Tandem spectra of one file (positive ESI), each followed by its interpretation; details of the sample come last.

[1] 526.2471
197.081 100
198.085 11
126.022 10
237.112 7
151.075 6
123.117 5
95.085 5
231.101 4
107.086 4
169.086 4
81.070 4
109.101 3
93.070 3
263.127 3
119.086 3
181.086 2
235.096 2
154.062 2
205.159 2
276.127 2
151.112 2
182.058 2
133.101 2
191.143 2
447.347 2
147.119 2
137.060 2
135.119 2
Fragments with one fitting formula: 123.117 C9H15+, 95.085 C7H11+. Formula: undetermined. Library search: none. RT = 4.6 min

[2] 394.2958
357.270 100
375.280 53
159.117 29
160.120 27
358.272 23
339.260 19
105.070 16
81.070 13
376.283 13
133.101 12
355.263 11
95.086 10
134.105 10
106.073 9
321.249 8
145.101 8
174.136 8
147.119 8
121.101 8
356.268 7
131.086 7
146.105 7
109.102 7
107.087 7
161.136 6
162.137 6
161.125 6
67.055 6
Ion formula probably C23H40NO4+. A better scan would help confirm this. RT = 4.7 min

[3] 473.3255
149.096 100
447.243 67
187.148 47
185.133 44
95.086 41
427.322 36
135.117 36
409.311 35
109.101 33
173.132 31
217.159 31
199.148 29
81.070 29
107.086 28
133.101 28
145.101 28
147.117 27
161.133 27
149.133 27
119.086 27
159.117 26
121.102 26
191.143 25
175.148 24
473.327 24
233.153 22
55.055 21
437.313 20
C29H45O5+; most likely C29H44O5 as [M+H]+. No structure assigned. Confidence 0.85. RT = 4.7 min.
Peaks:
  473.327: C29H45O5+ (precursor)
  427.322: C28H43O3+
  409.311: C28H41O2+
  233.153: C15H21O2+
  217.159: C15H21O+
  199.148: C15H19+
  191.143: C13H19O+
  187.148: C14H19+
  185.133: C14H17+
  175.148: C13H19+
  173.132: C13H17+
  161.133: C12H17+
  159.117: C12H15+
  149.133: C11H17+
  149.096: C10H13O+
  147.117: C11H15+
  145.101: C11H13+
  135.117: C10H15+
  133.101: C10H13+
  121.102: C9H13+
  119.086: C9H11+
  109.101: C8H13+
  107.086: C8H11+
  95.086: C7H11+
  81.070: C6H9+
  55.055: C4H7+

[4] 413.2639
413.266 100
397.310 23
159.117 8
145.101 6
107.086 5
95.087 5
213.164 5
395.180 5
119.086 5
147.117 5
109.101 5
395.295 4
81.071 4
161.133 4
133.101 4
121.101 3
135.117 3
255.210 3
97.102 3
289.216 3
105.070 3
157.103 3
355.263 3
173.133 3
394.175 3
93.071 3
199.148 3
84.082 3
Fragments with one fitting formula: 173.133 C13H17+, 161.133 C12H17+, 159.117 C12H15+, 147.117 C11H15+, 145.101 C11H13+, 135.117 C10H15+, 133.101 C10H13+, 121.101 C9H13+, 119.086 C9H11+, 109.101 C8H13+, 107.086 C8H11+, 105.070 C8H9+, 97.102 C7H13+, 95.087 C7H11+, 93.071 C7H9+, 84.082 C5H10N+, 81.071 C6H9+. Formula: undetermined. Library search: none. RT = 4.6 min

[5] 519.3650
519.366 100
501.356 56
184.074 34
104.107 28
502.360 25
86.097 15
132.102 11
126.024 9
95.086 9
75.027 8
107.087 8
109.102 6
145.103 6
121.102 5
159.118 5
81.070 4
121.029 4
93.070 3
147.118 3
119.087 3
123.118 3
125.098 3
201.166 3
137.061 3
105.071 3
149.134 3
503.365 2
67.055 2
Precursor loses H2O to 501.356. Fragments with one fitting formula: 132.102 C6H14NO2+, 121.102 C9H13+, 109.102 C8H13+, 107.087 C8H11+, 104.107 C5H14NO+, 95.086 C7H11+, 93.070 C7H9+, 86.097 C5H12N+, 81.070 C6H9+. Commonly read as 104.107 (choline), though other structures fit. Formula: undetermined. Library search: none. RT = 4.6 min

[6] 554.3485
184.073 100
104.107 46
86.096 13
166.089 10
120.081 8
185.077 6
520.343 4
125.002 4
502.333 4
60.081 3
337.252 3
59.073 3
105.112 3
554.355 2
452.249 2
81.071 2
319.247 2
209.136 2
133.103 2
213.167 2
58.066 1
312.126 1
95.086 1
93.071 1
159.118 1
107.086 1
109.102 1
C26H53NO9P+; most likely C26H52NO9P as [M+H]+. No structure assigned. Likely class: Glycerophospholipids. Confidence 0.93. RT = 4.7 min.
Peaks:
  184.073: C5H15NO4P+
  120.081: C8H10N+
  104.107: C5H14NO+
  86.096: C5H12N+
Structure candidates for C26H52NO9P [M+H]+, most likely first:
  CC(=O)OC(COCCCCCCCCCCCCCCCC(=O)O)COP(=O)([O-])OCC[N+](C)(C)C: 0.23
  other: 0.77

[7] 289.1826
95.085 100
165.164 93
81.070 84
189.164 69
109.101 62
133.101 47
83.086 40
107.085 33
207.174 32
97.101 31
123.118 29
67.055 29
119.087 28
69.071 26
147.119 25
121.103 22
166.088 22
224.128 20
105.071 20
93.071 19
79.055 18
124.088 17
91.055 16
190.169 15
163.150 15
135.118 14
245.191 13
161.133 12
Fragments with one fitting formula: 165.164 C12H21+, 135.118 C10H15+, 109.101 C8H13+, 97.101 C7H13+, 95.085 C7H11+, 93.071 C7H9+, 83.086 C6H11+, 81.070 C6H9+, 79.055 C6H7+, 69.071 C5H9+, 67.055 C5H7+. Formula candidates: C15H29O3S+ 0.40. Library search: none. RT = 4.8 min

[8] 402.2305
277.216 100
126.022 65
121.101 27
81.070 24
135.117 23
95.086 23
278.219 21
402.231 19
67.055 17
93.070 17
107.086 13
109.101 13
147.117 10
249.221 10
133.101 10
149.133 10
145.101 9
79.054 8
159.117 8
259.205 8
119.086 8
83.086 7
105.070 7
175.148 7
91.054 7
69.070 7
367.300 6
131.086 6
A weak lead: FA 18:3;O amide of taurine, C20H35NO5S, [M+H]+. Confidence 0.62. RT = 4.7 min.
Peaks:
  402.231: C20H36NO5S+ (precursor)
  277.216: C18H29O2+
  259.205: C18H27O+
  249.221: C17H29O+
  175.148: C13H19+
  159.117: C12H15+
  149.133: C11H17+
  147.117: C11H15+
  145.101: C11H13+
  135.117: C10H15+
  133.101: C10H13+
  131.086: C10H11+
  126.022: C2H8NO3S+
  121.101: C9H13+
  119.086: C9H11+
  109.101: C8H13+
  107.086: C8H11+
  105.070: C8H9+
  95.086: C7H11+
  93.070: C7H9+
  91.054: C7H7+
  83.086: C6H11+
  81.070: C6H9+
  79.054: C6H7+
  69.070: C5H9+
  67.055: C5H7+

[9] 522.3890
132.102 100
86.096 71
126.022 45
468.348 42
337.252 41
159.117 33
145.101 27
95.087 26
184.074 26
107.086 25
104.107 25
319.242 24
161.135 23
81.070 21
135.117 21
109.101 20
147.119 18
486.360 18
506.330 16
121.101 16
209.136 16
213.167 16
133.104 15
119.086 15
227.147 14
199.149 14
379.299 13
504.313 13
Fragments with one fitting formula: 159.117 C12H15+, 145.101 C11H13+, 135.117 C10H15+, 121.101 C9H13+, 119.086 C9H11+, 109.101 C8H13+, 107.086 C8H11+, 104.107 C5H14NO+, 95.087 C7H11+, 86.096 C5H12N+, 81.070 C6H9+. Commonly read as 104.107 (choline), though other structures fit. Formula candidates: C27H57NO6P+ 0.29. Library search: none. RT = 4.6 min

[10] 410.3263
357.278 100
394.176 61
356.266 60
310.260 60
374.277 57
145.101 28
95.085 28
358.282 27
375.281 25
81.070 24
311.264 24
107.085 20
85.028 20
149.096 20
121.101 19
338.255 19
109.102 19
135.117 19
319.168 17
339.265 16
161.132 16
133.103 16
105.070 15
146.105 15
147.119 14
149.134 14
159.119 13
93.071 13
C24H44NO4+; most likely C24H40O4 as [M+NH4]+. No structure assigned. Some main peaks are unassigned, so the spectrum may be mixed. RT = 4.8 min

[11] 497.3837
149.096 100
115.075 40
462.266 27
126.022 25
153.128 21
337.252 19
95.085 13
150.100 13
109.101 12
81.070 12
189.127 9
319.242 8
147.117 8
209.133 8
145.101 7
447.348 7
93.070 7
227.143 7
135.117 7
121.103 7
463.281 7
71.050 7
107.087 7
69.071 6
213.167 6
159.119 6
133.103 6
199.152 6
Fragments with one fitting formula: 147.117 C11H15+, 145.101 C11H13+, 135.117 C10H15+, 109.101 C8H13+, 107.087 C8H11+, 95.085 C7H11+, 93.070 C7H9+, 81.070 C6H9+, 71.050 C4H7O+, 69.071 C5H9+. Formula: undetermined. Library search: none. RT = 4.8 min

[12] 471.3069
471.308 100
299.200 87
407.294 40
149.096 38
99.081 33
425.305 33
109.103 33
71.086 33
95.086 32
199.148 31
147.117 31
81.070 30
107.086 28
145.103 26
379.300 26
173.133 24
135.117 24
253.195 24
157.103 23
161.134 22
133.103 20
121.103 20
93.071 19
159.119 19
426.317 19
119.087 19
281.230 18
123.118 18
Ion formula probably C29H43O5+. A better scan would help confirm this. Confidence 0.76. RT = 4.8 min.
Peaks:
  471.308: C29H43O5+ (precursor)
  425.305: C28H41O3+
  407.294: C28H39O2+
  379.300: C27H39O+
  299.200: C20H27O2+
  253.195: C19H25+
  199.148: C15H19+
  173.133: C13H17+
  149.096: C10H13O+
  147.117: C11H15+
  135.117: C10H15+
  107.086: C8H11+
  99.081: C6H11O+
  95.086: C7H11+
  93.071: C7H9+
  81.070: C6H9+
  71.086: C5H11+

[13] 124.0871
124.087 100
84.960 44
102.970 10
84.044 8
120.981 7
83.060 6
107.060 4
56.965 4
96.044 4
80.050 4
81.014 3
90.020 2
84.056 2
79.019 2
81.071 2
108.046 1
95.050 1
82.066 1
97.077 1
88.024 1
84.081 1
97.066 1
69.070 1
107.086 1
Ion formula probably C6H10N3+. This spectrum alone may not be enough to confirm it. RT = 4.6 min

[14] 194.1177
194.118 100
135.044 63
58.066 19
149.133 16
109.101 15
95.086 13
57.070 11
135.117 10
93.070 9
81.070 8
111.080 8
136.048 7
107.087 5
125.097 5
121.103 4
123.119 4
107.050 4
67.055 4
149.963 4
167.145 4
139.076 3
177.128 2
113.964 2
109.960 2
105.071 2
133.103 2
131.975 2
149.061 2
Tentatively (4-carboxyphenyl)methyl-trimethylazanium, C[N+](C)(C)Cc1ccc(C(=O)O)cc1 or a related isomer (C11H16NO2, [M]+). Confidence 0.51. RT = 4.6 min.
Peaks:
  194.118: C11H16NO2+ (precursor)
  139.076: C8H11O2+
  135.117: C10H15+
  135.044: C8H7O2+
  111.080: C7H11O+
  109.101: C8H13+
  95.086: C7H11+
  93.070: C7H9+
  81.070: C6H9+
  67.055: C5H7+
  58.066: C3H8N+
  57.070: C4H9+
Structure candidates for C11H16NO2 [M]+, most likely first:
  (4-carboxyphenyl)methyl-trimethylazanium, C[N+](C)(C)Cc1ccc(C(=O)O)cc1: 0.27
  other: 0.73

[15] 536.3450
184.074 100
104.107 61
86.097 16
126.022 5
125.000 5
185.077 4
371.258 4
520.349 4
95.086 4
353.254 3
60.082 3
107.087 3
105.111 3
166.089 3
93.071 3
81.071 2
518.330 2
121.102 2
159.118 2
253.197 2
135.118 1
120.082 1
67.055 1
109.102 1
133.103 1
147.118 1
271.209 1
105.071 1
Fragments with one fitting formula: 104.107 C5H14NO+, 86.097 C5H12N+. Commonly read as 104.107 (choline), though other structures fit. Formula: undetermined. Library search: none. RT = 4.7 min

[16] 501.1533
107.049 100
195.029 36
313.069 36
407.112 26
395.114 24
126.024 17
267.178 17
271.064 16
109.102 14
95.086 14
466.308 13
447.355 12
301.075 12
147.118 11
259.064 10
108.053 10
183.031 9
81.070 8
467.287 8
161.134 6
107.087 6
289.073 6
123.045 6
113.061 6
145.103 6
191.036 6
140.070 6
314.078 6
C29H25O8+; most likely C29H24O8 as [M+H]+. No structure assigned. A better scan would help confirm this. Confidence 0.87. RT = 4.7 min.
Peaks:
  407.112: C23H19O7+
  395.114: C22H19O7+
  313.069: C17H13O6+
  289.073: C15H13O6+
  195.029: C9H7O5+
  123.045: C7H7O2+
  113.061: C6H9O2+
  107.087: C8H11+
  107.049: C7H7O+
  95.086: C7H11+
  81.070: C6H9+
Structure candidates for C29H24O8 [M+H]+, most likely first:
  gericudranin D, O=C1c2c(O)c(Cc3ccc(O)cc3)c(O)c(Cc3ccc(O)cc3)c2OC(c2ccc(O)cc2)C1O: 0.11
  other: 0.89

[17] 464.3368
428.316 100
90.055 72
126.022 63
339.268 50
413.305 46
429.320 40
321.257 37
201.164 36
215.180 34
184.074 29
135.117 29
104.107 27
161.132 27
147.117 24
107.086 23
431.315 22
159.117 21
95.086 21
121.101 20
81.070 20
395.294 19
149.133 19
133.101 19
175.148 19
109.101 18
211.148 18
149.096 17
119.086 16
Tentatively Ala-DCA, CC(NC(=O)CCC(C)C1CCC2C3CCC4CC(O)CCC4(C)C3CC(O)C12C)C(=O)O or a related isomer (C27H45NO5, [M+H]+). Likely class: Steroids and steroid derivatives. Confidence 0.67. RT = 4.7 min.
Peaks:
  428.316: C27H42NO3+
  339.268: C24H35O+
  321.257: C24H33+
  215.180: C16H23+
  211.148: C16H19+
  201.164: C15H21+
  184.074: C9H12O4+•
  175.148: C13H19+
  161.132: C12H17+
  159.117: C12H15+
  149.133: C11H17+
  149.096: C10H13O+
  147.117: C11H15+
  135.117: C10H15+
  133.101: C10H13+
  121.101: C9H13+
  119.086: C9H11+
  109.101: C8H13+
  107.086: C8H11+
  104.107: C5H14NO+
  95.086: C7H11+
  90.055: C3H8NO2+
  81.070: C6H9+

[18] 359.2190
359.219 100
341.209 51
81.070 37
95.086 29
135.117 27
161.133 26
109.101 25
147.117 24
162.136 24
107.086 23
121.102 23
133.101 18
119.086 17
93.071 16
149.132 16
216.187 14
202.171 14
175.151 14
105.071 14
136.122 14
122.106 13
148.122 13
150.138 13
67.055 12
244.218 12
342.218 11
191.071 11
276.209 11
Ion formula probably C20H32NaO4+. Confidence 0.84. RT = 4.7 min.
Peaks:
  359.219: C20H32NaO4+ (precursor)
  342.218: C20H31NaO3+•
  341.209: C20H30NaO3+
  276.209: C18H28O2+•
  244.218: C18H28+•
  216.187: C16H24+•
  191.071: C11H11O3+
  161.133: C12H17+
  149.132: C11H17+
  147.117: C11H15+
  135.117: C10H15+
  133.101: C10H13+
  121.102: C9H13+
  119.086: C9H11+
  109.101: C8H13+
  107.086: C8H11+
  95.086: C7H11+
  93.071: C7H9+
  81.070: C6H9+
  67.055: C5H7+
Structure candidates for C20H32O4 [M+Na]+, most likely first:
  Prostaglandin A1, CCCCCC(O)C=CC1C=CC(=O)C1CCCCCCC(=O)O: 0.07
  PGB1, CCCCCC(O)C=CC1=C(CCCCCCC(=O)O)C(=O)CC1: 0.04
  other: 0.89

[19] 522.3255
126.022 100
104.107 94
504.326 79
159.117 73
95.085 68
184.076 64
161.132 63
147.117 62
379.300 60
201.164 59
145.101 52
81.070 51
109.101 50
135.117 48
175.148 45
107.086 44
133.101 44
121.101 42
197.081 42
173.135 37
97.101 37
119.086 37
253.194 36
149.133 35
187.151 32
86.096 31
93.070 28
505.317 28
Fragments with one fitting formula: 161.132 C12H17+, 159.117 C12H15+, 149.133 C11H17+, 147.117 C11H15+, 145.101 C11H13+, 135.117 C10H15+, 133.101 C10H13+, 121.101 C9H13+, 119.086 C9H11+, 109.101 C8H13+, 107.086 C8H11+, 104.107 C5H14NO+, 97.101 C7H13+, 95.085 C7H11+, 93.070 C7H9+, 86.096 C5H12N+, 81.070 C6H9+. Commonly read as 104.107 (choline), though other structures fit. Formula: undetermined. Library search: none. RT = 4.7 min

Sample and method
Source: Mus musculus
MS platform: Q-Exactive
Preparation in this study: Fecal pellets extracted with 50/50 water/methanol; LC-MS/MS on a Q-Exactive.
Extract: 50/50 water/methanol
Treatment: room air control
Latitude and longitude as deposited: 32.84 N, 117.26 W
Genotype: LDLR knockout
Time: collection 13
Cage: 3
Setting: On counter
Dose: 8 weeks
Material: feces
Medium: high-fat diet
Dataset: Mouse Fecal Metabolites
Keywords: Mouse, Fecal, Feces
